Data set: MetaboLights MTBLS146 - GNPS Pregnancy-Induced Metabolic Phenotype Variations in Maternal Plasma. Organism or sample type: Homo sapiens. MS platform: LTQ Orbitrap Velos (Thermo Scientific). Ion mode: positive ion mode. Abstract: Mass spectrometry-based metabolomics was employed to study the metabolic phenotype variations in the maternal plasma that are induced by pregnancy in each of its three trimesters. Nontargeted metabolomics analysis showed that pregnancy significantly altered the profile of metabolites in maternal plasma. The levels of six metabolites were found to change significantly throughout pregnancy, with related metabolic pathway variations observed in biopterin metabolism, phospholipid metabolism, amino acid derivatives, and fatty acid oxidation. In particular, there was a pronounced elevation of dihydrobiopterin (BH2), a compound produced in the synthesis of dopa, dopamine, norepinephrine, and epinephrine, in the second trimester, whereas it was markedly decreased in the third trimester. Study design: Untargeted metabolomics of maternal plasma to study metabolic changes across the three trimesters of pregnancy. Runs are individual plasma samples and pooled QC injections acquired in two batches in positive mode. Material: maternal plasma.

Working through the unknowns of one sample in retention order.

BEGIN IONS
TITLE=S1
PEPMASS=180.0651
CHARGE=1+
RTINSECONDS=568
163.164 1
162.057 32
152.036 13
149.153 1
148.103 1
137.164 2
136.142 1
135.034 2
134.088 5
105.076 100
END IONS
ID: The ion is C9H10NO3+. A better scan would help confirm this. Some main peaks are unassigned, so the spectrum may be mixed.

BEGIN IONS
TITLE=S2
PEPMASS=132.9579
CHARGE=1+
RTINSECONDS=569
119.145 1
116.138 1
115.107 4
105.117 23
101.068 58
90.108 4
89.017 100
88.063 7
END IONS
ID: Likely inorganic or metal-containing ion. A better scan would help confirm this.

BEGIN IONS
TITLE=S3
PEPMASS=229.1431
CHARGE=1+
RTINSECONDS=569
212.177 2
211.134 100 C12H19O3+ (loss of H2O)
201.111 3
200.232 1
199.023 2
198.191 1
197.026 5
193.120 11
187.128 2
186.127 1
185.052 2
183.098 3
172.970 1
169.140 2
147.071 47
141.066 4
129.024 36
101.113 4
71.079 1
END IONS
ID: Best ion formula, uncertain: C12H21O4+. A better scan would help confirm this.

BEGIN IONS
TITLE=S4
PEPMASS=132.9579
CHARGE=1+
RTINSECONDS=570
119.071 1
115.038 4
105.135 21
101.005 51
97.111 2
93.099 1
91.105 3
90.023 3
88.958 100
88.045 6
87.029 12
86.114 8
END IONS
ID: Likely inorganic or metal-containing ion. A better scan would help confirm this.

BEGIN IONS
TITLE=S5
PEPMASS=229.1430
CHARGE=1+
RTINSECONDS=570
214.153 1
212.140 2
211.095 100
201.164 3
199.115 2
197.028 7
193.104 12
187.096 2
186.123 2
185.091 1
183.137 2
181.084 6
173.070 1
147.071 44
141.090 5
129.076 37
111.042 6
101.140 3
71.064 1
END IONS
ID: The ion is C12H21O4+. A better scan would help confirm this. Some main peaks are unassigned, so the spectrum may be mixed.

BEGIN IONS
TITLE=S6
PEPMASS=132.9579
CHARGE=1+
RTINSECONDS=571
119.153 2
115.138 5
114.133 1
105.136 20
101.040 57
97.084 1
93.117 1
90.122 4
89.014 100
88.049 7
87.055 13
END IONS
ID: Likely inorganic or metal-containing ion. A better scan would help confirm this.

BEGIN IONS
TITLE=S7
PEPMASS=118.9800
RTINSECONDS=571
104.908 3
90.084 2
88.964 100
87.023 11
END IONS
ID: Likely inorganic or metal-containing ion.

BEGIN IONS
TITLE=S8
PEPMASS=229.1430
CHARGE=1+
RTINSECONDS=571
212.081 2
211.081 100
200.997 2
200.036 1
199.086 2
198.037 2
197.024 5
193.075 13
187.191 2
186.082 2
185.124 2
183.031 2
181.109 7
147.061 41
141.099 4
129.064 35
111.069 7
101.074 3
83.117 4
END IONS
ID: Best ion formula, uncertain: C12H21O4+. A better scan would help confirm this. Some main peaks are unassigned, so the spectrum may be mixed.

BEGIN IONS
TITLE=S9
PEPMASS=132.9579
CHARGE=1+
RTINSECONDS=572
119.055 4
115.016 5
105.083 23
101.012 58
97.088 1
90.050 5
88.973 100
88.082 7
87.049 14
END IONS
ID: Likely inorganic or metal-containing ion. A better scan would help confirm this.

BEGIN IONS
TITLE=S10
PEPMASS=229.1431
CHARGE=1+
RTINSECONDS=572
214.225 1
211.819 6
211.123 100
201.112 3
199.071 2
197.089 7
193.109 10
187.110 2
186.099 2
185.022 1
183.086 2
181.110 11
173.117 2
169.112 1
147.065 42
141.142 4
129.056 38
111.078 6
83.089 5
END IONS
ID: The ion is C12H21O4+. A better scan would help confirm this. Some main peaks are unassigned, so the spectrum may be mixed.

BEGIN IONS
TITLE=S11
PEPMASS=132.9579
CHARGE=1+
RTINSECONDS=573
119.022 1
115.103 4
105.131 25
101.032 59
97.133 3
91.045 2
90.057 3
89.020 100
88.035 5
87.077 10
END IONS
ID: Likely inorganic or metal-containing ion. A better scan would help confirm this.

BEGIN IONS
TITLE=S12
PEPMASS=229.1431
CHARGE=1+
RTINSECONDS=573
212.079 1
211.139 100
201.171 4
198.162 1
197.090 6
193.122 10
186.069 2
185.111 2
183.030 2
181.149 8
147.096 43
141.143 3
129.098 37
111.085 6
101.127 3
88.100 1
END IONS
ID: The ion is C12H21O4+. A better scan would help confirm this. Some main peaks are unassigned, so the spectrum may be mixed.

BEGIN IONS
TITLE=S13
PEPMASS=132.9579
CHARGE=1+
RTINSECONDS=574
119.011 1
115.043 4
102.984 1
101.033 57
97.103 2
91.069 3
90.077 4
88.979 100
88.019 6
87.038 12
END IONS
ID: Likely inorganic or metal-containing ion. A better scan would help confirm this.

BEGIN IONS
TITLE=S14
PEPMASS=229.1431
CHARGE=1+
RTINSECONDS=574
214.121 1
212.137 2
211.134 100 C12H19O3+ (loss of H2O)
201.139 2
199.095 1
198.246 1
196.979 6
193.097 11
187.089 1
185.029 2
183.054 2
181.210 9
173.156 1
159.121 1
147.063 40
141.112 3
129.042 38
111.141 6
101.097 2
71.077 2
END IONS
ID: Ion C12H21O4+, likely [M+H]+ of C12H20O4; structure open. A better scan would help confirm this.

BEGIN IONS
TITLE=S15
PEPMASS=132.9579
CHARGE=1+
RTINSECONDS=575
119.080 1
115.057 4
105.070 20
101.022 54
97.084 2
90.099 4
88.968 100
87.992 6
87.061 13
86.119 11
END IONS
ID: Likely inorganic or metal-containing ion. A better scan would help confirm this.

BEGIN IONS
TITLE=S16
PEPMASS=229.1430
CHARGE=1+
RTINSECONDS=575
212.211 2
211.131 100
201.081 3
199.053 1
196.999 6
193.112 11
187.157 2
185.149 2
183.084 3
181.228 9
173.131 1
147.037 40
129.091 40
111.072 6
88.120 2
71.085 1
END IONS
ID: The ion is C12H21O4+. A better scan would help confirm this.
